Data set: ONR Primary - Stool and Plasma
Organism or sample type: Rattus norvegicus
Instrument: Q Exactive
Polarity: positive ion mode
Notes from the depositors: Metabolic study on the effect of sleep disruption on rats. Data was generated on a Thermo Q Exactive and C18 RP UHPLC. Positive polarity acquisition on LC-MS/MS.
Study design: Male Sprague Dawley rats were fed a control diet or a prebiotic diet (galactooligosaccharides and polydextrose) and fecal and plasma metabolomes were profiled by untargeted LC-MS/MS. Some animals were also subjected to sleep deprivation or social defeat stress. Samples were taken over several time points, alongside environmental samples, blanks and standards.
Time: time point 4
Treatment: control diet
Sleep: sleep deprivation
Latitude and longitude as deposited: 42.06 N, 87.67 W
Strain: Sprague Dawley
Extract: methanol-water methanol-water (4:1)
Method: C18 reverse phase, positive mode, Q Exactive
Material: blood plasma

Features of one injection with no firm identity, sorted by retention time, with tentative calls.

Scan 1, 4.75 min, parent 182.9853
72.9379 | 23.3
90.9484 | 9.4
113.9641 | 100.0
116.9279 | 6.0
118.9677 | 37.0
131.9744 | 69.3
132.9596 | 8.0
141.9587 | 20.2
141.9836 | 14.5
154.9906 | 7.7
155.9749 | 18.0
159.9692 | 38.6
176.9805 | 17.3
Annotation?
Likely inorganic or metal-containing ion. Estimated probability 0.80.

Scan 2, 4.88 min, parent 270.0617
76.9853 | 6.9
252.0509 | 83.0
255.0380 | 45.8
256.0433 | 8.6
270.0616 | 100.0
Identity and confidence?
Best ion formula, uncertain: C12H16NO2S2+. This scan alone may not settle the call. Estimated probability 0.72.
Fragment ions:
- 270.0616 C12H16NO2S2+ (precursor)
- 255.0380 C11H13NO2S2+•
- 252.0509 C12H14NOS2+ loss of H2O

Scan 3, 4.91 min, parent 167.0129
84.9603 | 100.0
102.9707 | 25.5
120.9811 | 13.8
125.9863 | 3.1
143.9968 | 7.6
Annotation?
Likely inorganic or metal-containing ion. Estimated probability 0.80.

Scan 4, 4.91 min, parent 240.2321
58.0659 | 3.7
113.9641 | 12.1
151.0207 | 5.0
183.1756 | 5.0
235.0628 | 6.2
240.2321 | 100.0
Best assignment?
Composition C15H30NO+; not identified further. This scan alone may not settle the call.

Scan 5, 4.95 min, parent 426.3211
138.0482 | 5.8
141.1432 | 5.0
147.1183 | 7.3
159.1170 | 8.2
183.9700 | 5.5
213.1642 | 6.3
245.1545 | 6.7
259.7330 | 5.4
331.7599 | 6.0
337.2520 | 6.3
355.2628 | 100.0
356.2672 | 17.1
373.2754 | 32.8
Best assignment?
[M+NH4]+ of C24H40O5; best candidate, uncertain: cholic acid, CC(CCC(=O)O)C1CCC2C3C(O)CC4CC(O)CCC4(C)C3CC(O)C12C. Class: Steroids and steroid derivatives. Estimated probability 0.62.
Fragment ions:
- 373.2754 C24H37O3+ loss of 2 H2O + NH3
- 355.2628 C24H35O2+ loss of H9NO3
- 213.1642 C16H21+
- 159.1170 C12H15+
Possible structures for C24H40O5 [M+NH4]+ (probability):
- cholic acid, CC(CCC(=O)O)C1CCC2C3C(O)CC4CC(O)CCC4(C)C3CC(O)C12C 0.62
- avicholic acid, CC(CCC(=O)O)C1C(O)CC2C3C(O)CC4CC(O)CCC4(C)C3CCC21C 0.04
- not listed 0.34

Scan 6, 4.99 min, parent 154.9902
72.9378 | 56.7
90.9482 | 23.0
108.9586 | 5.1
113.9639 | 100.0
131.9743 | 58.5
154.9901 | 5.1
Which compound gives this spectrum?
Likely inorganic or metal-containing ion. Estimated probability 0.80.

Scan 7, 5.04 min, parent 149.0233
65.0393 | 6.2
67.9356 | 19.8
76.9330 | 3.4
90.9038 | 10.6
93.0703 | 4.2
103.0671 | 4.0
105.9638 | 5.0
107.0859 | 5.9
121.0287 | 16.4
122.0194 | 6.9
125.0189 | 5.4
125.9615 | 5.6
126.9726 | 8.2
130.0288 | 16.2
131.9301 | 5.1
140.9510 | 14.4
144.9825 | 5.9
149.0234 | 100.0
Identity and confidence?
Best ion formula, uncertain: C8H5O3+.

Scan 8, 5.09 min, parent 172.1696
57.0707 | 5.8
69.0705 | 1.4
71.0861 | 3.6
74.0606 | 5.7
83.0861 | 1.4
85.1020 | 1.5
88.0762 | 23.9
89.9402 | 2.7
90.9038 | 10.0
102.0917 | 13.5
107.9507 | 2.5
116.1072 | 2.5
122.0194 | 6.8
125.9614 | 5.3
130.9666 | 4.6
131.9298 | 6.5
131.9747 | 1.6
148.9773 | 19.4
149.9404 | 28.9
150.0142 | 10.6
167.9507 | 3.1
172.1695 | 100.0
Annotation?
Ion C10H22NO+, likely [M+H]+ of C10H21NO; structure open.

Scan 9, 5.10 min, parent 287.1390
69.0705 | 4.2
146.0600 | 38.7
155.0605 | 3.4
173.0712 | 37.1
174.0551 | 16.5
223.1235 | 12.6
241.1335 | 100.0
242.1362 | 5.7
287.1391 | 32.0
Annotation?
[M+H]+ of C16H18N2O3; a weak lead is 3-methyl-2-(quinoline-2-carbonylamino)pentanoic acid, CCC(C)C(NC(=O)c1ccc2ccccc2n1)C(=O)O or something close to it. Estimated probability 0.63.
Fragment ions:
- 287.1391 C16H19N2O3+ (precursor)
- 241.1335 C15H17N2O+ loss of CH2O2
- 223.1235 C15H15N2+ loss of CH2O2 + H2O
- 174.0551 C10H8NO2+ loss of C6H11NO
- 173.0712 C10H9N2O+ loss of C6H10O2
- 146.0600 C9H8NO+ loss of C7H11NO2
- 69.0705 C5H9+
Possible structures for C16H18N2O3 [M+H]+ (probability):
- 3-methyl-2-(quinoline-2-carbonylamino)pentanoic acid, CCC(C)C(NC(=O)c1ccc2ccccc2n1)C(=O)O 0.23
- not listed 0.77

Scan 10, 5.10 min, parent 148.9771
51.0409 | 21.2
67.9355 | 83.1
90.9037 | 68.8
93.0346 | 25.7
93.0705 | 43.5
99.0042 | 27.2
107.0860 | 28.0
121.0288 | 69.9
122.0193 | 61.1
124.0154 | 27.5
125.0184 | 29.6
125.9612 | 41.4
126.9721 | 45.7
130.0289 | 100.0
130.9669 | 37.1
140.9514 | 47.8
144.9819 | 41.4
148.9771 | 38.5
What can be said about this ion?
Likely inorganic or metal-containing ion. This scan alone may not settle the call. Estimated probability 0.78.

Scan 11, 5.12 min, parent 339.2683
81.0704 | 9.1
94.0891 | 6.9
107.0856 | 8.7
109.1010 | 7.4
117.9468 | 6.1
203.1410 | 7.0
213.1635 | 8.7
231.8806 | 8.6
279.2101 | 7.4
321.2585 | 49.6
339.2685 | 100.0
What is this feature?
Best ion formula, uncertain: C24H35O+. Estimated probability 0.81.
Fragment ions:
- 339.2685 C24H35O+ (precursor)
- 321.2585 C24H33+ loss of H2O
- 213.1635 C16H21+ loss of C8H14O
- 109.1010 C8H13+
- 107.0856 C8H11+
- 81.0704 C6H9+
Possible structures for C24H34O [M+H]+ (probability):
- CC#CC(C)C1CC=C2C3=C(CCC21C)C1(C)CCC(O)CC1CC3 0.09
- C=C(O)CCCC=CCC1CCCC1C=CCCCc1ccccc1 0.05
- C=C1CC2(CC)C(CCC23OCCC3=C)C2CCC3C=CCCC3C12 0.05
- CC12CCCC1C1CCC3CCCC(O)(c4ccccc4)C3C1CC2 0.04
- not listed 0.77

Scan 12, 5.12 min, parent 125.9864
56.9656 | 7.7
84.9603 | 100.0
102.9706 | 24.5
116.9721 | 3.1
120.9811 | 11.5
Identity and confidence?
Likely calcium adduct ion: CaC3H4NO2+. Estimated probability 0.65.

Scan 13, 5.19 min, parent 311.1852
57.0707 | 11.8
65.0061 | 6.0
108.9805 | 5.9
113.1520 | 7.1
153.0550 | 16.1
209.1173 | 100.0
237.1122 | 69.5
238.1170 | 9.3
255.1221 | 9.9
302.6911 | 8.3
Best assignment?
Ion C17H27O5+, likely [M+H]+ of C17H26O5; structure open. Estimated probability 0.81.
Fragment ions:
- 237.1122 C13H17O4+ loss of C4H10O
- 209.1173 C12H17O3+ loss of C5H10O2
- 153.0550 C8H9O3+ loss of C9H18O2
- 57.0707 C4H9+

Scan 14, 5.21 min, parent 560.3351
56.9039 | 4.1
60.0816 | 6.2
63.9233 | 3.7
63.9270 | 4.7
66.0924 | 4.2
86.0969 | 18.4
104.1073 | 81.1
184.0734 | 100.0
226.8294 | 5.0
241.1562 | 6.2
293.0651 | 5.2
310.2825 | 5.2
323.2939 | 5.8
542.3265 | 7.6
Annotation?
Ion C28H51NO8P+, likely [M+H]+ of C28H50NO8P; structure open. Estimated probability 0.96.
Fragment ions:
- 542.3265 C28H49NO7P+ loss of H2O
- 241.1562 C10H26O4P+
- 184.0734 C5H15NO4P+
- 104.1073 C5H14NO+
- 86.0969 C5H12N+
- 60.0816 C3H10N+

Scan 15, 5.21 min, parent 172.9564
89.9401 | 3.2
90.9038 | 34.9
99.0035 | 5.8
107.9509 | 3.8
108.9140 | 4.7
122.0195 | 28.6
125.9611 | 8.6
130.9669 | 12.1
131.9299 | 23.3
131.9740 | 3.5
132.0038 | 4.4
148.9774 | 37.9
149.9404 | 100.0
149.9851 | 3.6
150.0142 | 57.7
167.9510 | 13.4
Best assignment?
Likely inorganic or metal-containing ion. Estimated probability 0.80.

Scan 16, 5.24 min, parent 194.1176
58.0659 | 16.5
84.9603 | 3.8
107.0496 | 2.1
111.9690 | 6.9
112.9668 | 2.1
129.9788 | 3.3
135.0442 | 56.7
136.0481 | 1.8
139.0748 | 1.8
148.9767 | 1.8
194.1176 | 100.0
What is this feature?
Composition C11H16NO2+; not identified further. This scan alone may not settle the call. Estimated probability 0.98.
Fragment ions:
- 194.1176 C11H16NO2+ (precursor)
- 135.0442 C8H7O2+ loss of C3H9N
- 58.0659 C3H8N+ loss of C8H8O2
Possible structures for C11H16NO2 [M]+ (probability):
- (4-carboxyphenyl)methyl-trimethylazanium, C[N+](C)(C)Cc1ccc(C(=O)O)cc1 0.47
- (3-carboxyphenyl)methyl-trimethylazanium, C[N+](C)(C)Cc1cccc(C(=O)O)c1 0.04
- not listed 0.49

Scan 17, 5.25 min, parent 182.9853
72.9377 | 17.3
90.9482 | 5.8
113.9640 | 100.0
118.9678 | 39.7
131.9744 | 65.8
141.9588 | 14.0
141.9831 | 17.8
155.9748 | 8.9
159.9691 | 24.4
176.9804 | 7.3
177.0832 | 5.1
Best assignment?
Likely inorganic or metal-containing ion. Estimated probability 0.80.

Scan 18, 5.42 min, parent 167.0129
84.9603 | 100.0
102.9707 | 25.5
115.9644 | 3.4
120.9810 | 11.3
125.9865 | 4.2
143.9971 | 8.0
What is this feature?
Likely inorganic or metal-containing ion. Estimated probability 0.80.

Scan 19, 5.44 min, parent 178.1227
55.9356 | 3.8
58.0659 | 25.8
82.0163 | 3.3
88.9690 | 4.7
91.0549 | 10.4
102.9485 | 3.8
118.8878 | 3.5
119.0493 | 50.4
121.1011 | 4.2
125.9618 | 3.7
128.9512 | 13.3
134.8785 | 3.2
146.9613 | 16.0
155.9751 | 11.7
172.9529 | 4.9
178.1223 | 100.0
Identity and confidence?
Composition C11H16NO+; not identified further. This scan alone may not settle the call. Estimated probability 0.98.
Fragment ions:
- 178.1223 C11H16NO+ (precursor)
- 121.1011 C9H13+ loss of C2H3NO
- 119.0493 C8H7O+ loss of C3H9N
- 91.0549 C7H7+ loss of C4H9NO
- 58.0659 C3H8N+ loss of C8H8O
Possible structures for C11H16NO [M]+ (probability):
- (2-formylphenyl)methyl-trimethylazanium, C[N+](C)(C)Cc1ccccc1C=O 0.21
- trimethyl(phenacyl)azanium, C[N+](C)(C)CC(=O)c1ccccc1 0.12
- (3-formylphenyl)methyl-trimethylazanium, C[N+](C)(C)Cc1cccc(C=O)c1 0.09
- (4-formylphenyl)methyl-trimethylazanium, C[N+](C)(C)Cc1ccc(C=O)cc1 0.05
- not listed 0.53

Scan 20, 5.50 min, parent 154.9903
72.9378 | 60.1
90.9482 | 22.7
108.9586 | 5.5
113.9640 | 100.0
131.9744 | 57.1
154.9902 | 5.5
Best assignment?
Likely inorganic or metal-containing ion. Estimated probability 0.80.

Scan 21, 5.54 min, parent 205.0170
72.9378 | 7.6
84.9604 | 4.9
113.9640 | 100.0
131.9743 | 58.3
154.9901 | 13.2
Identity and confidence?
Likely inorganic or metal-containing ion. Estimated probability 0.80.

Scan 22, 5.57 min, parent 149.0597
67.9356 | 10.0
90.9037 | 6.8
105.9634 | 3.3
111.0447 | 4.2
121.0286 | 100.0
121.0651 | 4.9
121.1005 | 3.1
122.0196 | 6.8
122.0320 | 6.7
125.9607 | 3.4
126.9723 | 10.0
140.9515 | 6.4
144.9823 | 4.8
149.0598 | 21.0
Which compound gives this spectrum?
Best ion formula, uncertain: C9H9O2+. Possibly formed in the source. Estimated probability 0.71.
Fragment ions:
- 149.0598 C9H9O2+ (precursor)
- 121.0651 C8H9O+ loss of CO
- 121.0286 C7H5O2+ loss of C2H4
- 111.0447 C6H7O2+ loss of C3H2
